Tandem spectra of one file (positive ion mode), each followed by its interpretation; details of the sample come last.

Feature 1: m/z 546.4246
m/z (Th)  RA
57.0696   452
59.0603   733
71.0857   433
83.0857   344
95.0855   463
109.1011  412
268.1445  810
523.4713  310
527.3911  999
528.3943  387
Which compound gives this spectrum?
Small ions: 109.1011 C8H13+, 95.0855 C7H11+, 83.0857 C6H11+, 71.0857 C5H11+, 59.0603 C2H7N2+, 57.0696 C4H9+. Retention time: 939 s.

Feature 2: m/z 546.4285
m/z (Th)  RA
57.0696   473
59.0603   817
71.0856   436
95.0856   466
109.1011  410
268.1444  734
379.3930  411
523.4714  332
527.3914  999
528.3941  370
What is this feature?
Small ions: 109.1011 C8H13+, 95.0856 C7H11+, 71.0856 C5H11+, 59.0603 C2H7N2+, 57.0696 C4H9+. Retention time: 940 s.

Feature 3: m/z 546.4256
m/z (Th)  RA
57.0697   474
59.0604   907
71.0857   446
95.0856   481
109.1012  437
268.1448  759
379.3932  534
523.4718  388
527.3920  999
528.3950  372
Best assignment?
Small ions: 109.1012 C8H13+, 95.0856 C7H11+, 71.0857 C5H11+, 59.0604 C2H7N2+, 57.0697 C4H9+. Retention time: 941 s.

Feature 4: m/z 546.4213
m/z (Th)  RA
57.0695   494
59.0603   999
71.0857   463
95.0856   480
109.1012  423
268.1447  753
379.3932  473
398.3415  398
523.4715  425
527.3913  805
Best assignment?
Small ions: 109.1012 C8H13+, 95.0856 C7H11+, 71.0857 C5H11+, 59.0603 C2H7N2+, 57.0695 C4H9+. Retention time: 942 s.

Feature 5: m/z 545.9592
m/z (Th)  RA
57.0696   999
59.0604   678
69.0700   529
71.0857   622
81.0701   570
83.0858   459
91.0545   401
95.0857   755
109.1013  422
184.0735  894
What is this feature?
Small ions: 109.1013 C8H13+, 95.0857 C7H11+, 91.0545 C7H7+, 83.0858 C6H11+, 81.0701 C6H9+, 71.0857 C5H11+, 69.0700 C5H9+, 59.0604 C2H7N2+, 57.0696 C4H9+. Retention time: 942 s.

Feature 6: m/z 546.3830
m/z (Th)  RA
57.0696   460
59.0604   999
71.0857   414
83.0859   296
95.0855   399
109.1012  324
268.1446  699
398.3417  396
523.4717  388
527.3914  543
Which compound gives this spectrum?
Small ions: 109.1012 C8H13+, 95.0855 C7H11+, 83.0859 C6H11+, 71.0857 C5H11+, 59.0604 C2H7N2+, 57.0696 C4H9+. Retention time: 942 s.

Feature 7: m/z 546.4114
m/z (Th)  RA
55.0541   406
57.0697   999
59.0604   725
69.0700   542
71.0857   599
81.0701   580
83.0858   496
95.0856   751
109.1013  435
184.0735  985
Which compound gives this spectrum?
Small ions: 109.1013 C8H13+, 95.0856 C7H11+, 83.0858 C6H11+, 81.0701 C6H9+, 71.0857 C5H11+, 69.0700 C5H9+, 59.0604 C2H7N2+, 57.0697 C4H9+, 55.0541 C4H7+. Retention time: 943 s.

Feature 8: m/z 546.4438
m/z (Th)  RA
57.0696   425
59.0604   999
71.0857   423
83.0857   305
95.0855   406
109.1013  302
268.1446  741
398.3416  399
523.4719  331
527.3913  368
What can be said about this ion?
Small ions: 109.1013 C8H13+, 95.0855 C7H11+, 83.0857 C6H11+, 71.0857 C5H11+, 59.0604 C2H7N2+, 57.0696 C4H9+. Retention time: 943 s.

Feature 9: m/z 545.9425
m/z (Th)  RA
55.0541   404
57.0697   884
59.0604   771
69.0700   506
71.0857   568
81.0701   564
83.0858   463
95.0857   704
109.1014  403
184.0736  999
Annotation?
Small ions: 109.1014 C8H13+, 95.0857 C7H11+, 83.0858 C6H11+, 81.0701 C6H9+, 71.0857 C5H11+, 69.0700 C5H9+, 59.0604 C2H7N2+, 57.0697 C4H9+, 55.0541 C4H7+. Retention time: 943 s.

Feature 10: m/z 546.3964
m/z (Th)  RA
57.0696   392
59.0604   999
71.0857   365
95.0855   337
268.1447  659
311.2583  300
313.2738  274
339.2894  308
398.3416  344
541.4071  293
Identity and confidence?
Small ions: 95.0855 C7H11+, 71.0857 C5H11+, 59.0604 C2H7N2+, 57.0696 C4H9+. Retention time: 944 s.

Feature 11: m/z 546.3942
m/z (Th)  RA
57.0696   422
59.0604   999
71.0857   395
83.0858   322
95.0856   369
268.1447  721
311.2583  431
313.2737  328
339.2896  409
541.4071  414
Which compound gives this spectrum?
Small ions: 95.0856 C7H11+, 83.0858 C6H11+, 71.0857 C5H11+, 59.0604 C2H7N2+, 57.0696 C4H9+. Retention time: 945 s.

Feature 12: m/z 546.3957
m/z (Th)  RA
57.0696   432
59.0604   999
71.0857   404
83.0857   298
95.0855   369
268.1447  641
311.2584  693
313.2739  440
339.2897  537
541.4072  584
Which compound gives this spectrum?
Small ions: 95.0855 C7H11+, 83.0857 C6H11+, 71.0857 C5H11+, 59.0604 C2H7N2+, 57.0696 C4H9+. Retention time: 946 s.

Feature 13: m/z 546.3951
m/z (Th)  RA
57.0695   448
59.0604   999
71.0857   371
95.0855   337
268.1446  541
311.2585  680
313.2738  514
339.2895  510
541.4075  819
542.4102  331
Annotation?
Small ions: 95.0855 C7H11+, 71.0857 C5H11+, 59.0604 C2H7N2+, 57.0695 C4H9+. Retention time: 946 s.

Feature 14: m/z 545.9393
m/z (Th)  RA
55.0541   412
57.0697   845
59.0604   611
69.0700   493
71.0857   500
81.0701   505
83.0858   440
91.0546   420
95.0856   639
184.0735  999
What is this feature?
Small ions: 95.0856 C7H11+, 91.0546 C7H7+, 83.0858 C6H11+, 81.0701 C6H9+, 71.0857 C5H11+, 69.0700 C5H9+, 59.0604 C2H7N2+, 57.0697 C4H9+, 55.0541 C4H7+. Retention time: 947 s.

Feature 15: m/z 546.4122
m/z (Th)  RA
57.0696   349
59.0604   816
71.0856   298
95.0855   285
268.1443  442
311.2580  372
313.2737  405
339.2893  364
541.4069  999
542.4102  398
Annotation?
Small ions: 95.0855 C7H11+, 71.0856 C5H11+, 59.0604 C2H7N2+, 57.0696 C4H9+. Retention time: 948 s.

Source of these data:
Study organism: Water
Method: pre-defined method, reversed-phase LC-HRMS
Material: river water passive sampler extract
Tags: Network
Accession: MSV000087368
